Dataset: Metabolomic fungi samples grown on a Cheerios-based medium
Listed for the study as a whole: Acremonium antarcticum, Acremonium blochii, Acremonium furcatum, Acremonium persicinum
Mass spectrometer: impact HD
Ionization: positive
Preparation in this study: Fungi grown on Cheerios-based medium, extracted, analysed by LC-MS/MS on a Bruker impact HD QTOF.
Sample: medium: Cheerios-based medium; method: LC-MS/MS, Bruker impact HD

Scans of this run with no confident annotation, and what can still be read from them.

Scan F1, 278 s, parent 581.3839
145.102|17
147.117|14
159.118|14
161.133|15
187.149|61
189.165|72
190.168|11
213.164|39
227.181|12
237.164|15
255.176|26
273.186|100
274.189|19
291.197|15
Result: Small ions: 161.133 C12H17+, 159.118 C12H15+, 147.117 C11H15+, 145.102 C11H13+. No confident formula. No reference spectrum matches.

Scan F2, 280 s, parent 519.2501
120.045|17 = C7H6NO+
146.061|64 = C9H8NO+
158.060|12 = C10H8NO+
172.040|100 = C10H6NO2+
173.043|9
184.076|14 = C12H10NO+
186.057|32 = C11H8NO2+
190.051|35 = C10H8NO3+
258.076|15
285.124|10 = C16H17N2O3+
290.157|12
337.119|18 = C19H17N2O4+
517.386|11
519.251|10 = precursor
Result: Best ion formula, uncertain: C30H35N2O6+. Estimated probability 0.73.

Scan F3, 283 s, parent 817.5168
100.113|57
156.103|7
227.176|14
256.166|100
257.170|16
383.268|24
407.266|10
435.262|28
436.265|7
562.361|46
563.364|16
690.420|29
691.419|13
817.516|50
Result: Small ions: 156.103 C8H14NO2+, 100.113 C6H14N+. No confident formula. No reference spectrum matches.

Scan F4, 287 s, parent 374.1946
95.088|8
99.047|10
109.102|9 = C8H13+
111.080|8 = C7H11O+
123.080|10 = C8H11O+
123.117|16 = C9H15+
134.069|8
151.152|10
161.010|100 = C6H4NNaO3+•
162.017|60 = C6H5NNaO3+
192.029|32 = C7H7NNaO4+
204.151|14
284.162|10
374.193|27 = precursor
Result: Ion C19H29NNaO5+, likely [M+Na]+ of C19H29NO5; structure open. This ion alone may not settle the call. Estimated probability 0.77.

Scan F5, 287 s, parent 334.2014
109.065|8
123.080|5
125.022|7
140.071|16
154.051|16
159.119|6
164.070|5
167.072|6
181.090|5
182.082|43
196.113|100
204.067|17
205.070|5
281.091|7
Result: Best ion formula, uncertain: C19H28NO4+. This ion alone may not settle the call. Some main peaks are unassigned, so the spectrum may be mixed.

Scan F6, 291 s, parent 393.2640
105.070|22 = C8H9+
107.087|29
119.086|27 = C9H11+
121.101|28 = C9H13+
131.086|48 = C10H11+
135.117|29 = C10H15+
145.102|47 = C11H13+
147.116|54
159.117|60 = C12H15+
187.148|95
189.165|100 = C14H21+
213.164|72 = C16H21+
255.173|21
273.186|68 = C18H25O2+
Result: Ion C23H37O5+, likely [M+H]+ of C23H36O5; structure open. Estimated probability 0.78.
Structure candidates, most likely first: CCC(C)C(=O)OC1CCCC2C=CC(C)C(CCC3CC(O)CC(=O)O3)C21 as [M+H]+: 0.11; CCC(C)C(=O)OC1CC(C)CC2C=CCC(CCC3CC(O)CC(=O)O3)C21 as [M+H]+: 0.07; CCC(C)C(=O)OC1CC(C)CC2C=CCC(CCC(O)CC(O)CC(=O)O)C21 as [M+H-H2O]+: 0.05; something else: 0.77

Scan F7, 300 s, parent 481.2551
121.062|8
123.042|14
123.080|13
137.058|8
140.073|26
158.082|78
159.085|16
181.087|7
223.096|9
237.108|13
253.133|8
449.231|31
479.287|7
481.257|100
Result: Small ions: 158.082 C7H12NO3+. No confident formula. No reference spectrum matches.

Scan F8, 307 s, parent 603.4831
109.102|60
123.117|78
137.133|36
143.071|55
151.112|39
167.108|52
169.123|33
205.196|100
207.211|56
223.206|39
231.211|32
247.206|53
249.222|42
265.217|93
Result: Tentative formulas, best first: C38H67O3S+ 0.50; C34H67O8+ 0.34. Top candidate: [M+H]+ of C38H66O3S. If C38H67O3S+: fragment formulas: 265.217 C17H29O2+, 249.222 C17H29O+, 247.206 C17H27O+, 231.211 C17H27+, 223.206 C15H27O+, 207.211 C15H27+, 205.196 C15H25+, 169.123 C10H17O2+, 167.108 C10H15O2+, 151.112 C10H15O+, 143.071 C7H11O3+, 137.133 C10H17+, 123.117 C9H15+, 109.102 C8H13+. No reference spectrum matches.

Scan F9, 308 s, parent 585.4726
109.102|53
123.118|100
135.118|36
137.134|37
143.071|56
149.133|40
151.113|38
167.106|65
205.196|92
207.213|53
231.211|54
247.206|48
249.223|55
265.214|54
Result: Small ions: 149.133 C11H17+, 143.071 C7H11O3+, 135.118 C10H15+, 123.118 C9H15+, 109.102 C8H13+. No confident formula. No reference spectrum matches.

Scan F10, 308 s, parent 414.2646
119.084|25
121.102|23 = C9H13+
140.036|48 = C6H6NO3+
144.066|43 = C6H10NO3+
152.035|22 = C7H6NO3+
156.065|23 = C7H10NO3+
159.116|32
161.133|27 = C12H17+
170.046|68 = C7H8NO4+
188.056|100
196.098|41 = C10H14NO3+
200.091|25
215.179|48
414.263|36 = precursor
Result: Ion C25H36NO4+, likely [M+H]+ of C25H35NO4; structure open. Estimated probability 0.97.
Structure candidates for C25H35NO4 [M+H]+, most likely first: Phomasetin, CC=CC=CC1C(C)=CC2CC(C)CCC2C1(C)C(O)=C1C(=O)C(CO)N(C)C1=O: 0.48; Coniosetin, CC=CC=CC1C(C)=CC2CC(C)CCC2C1(C)C(O)=C1C(=O)C(C(C)O)N=C1O: 0.16; something else: 0.36

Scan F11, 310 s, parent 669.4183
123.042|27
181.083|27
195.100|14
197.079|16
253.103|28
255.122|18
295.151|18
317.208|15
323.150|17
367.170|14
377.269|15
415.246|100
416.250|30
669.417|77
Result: No confident formula. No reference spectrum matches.

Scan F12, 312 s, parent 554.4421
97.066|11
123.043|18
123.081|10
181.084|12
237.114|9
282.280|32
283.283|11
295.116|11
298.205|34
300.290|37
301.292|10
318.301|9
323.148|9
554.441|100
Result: Small ions: 123.081 C8H11O+. No confident formula. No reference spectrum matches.

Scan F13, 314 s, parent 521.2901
117.070|91 = C9H9+
119.086|79 = C9H11+
129.070|58 = C10H9+
131.086|100 = C10H11+
143.086|50 = C11H11+
145.102|74 = C11H13+
157.101|92 = C12H13+
187.148|63
211.149|78 = C16H19+
213.163|99
239.144|58 = C17H19O+
257.154|54
299.164|55
443.259|96 = C30H35O3+
Result: Best ion formula, uncertain: C32H41O6+. Estimated probability 0.78.

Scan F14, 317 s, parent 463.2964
123.079|7
144.081|12 = C10H10N+
182.097|8 = C13H12N+
186.114|9 = C9H16NO3+
197.120|13 = C14H15N+•
210.128|6
212.145|100 = C15H18N+
213.103|11 = C13H13N2O+
213.147|19
281.165|19
309.278|8
366.339|13
461.312|7
463.296|14 = precursor
Result: Best ion formula, uncertain: C29H39N2O3+. Estimated probability 0.53.

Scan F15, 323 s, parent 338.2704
81.071|24 = C6H9+
95.087|30 = C7H11+
109.101|22 = C8H13+
121.102|22 = C9H13+
130.066|23 = C9H8N+
166.162|27
182.082|53 = C9H12NO3+
196.112|100
198.130|79
209.079|30
212.165|23 = C12H22NO2+
278.250|41 = C18H32NO+
296.259|96 = C18H34NO2+
338.271|34 = precursor
Result: Best ion formula, uncertain: C20H36NO3+. Estimated probability 0.64.

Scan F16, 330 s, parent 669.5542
123.042|18
123.081|9 = C8H11O+
179.070|11 = C10H11O3+
181.085|14
195.100|10 = C9H16NaO3+
197.079|10 = C8H14NaO4+
209.079|18 = C9H14NaO4+
253.106|11
267.119|8
324.292|12 = C20H38NO2+
329.159|9
346.272|100 = C20H37NNaO2+
347.279|18
353.158|8
Result: Tentatively the lipid NAE 18:2 (C20H37NO2, [2M+Na]+). This ion alone may not settle the call. Estimated probability 0.69.

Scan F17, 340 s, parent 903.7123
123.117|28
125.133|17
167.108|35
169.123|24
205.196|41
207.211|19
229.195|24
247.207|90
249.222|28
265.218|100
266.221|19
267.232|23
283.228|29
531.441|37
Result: Small ions: 167.108 C10H15O2+, 125.133 C9H17+, 123.117 C9H15+. No confident formula. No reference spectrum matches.

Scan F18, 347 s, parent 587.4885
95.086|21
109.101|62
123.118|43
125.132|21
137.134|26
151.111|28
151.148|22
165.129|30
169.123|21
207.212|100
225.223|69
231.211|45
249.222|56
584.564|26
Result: Small ions: 169.123 C10H17O2+, 137.134 C10H17+, 123.118 C9H15+, 109.101 C8H13+, 95.086 C7H11+. No confident formula. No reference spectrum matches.

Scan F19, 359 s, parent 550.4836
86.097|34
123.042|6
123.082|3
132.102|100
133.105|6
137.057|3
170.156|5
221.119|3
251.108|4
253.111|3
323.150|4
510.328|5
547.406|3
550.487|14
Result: Small ions: 132.102 C6H14NO2+, 86.097 C5H12N+. Tentative formulas, best first: C34H64NO4+ 0.55. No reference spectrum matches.

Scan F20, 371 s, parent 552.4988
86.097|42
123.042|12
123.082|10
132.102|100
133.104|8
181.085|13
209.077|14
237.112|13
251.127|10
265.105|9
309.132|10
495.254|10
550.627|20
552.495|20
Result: Small ions: 132.102 C6H14NO2+, 86.097 C5H12N+. No confident formula. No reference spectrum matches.

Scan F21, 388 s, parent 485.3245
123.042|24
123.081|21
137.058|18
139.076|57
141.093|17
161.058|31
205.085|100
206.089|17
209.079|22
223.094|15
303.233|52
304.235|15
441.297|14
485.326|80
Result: Small ions: 123.081 C8H11O+. No confident formula. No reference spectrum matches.

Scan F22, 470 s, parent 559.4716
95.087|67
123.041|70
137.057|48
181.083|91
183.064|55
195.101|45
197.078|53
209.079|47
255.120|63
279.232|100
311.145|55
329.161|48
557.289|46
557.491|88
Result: Best ion formula, uncertain: C36H63O4+. This scan alone may not settle the call. Some main peaks are unassigned, so the spectrum may be mixed.
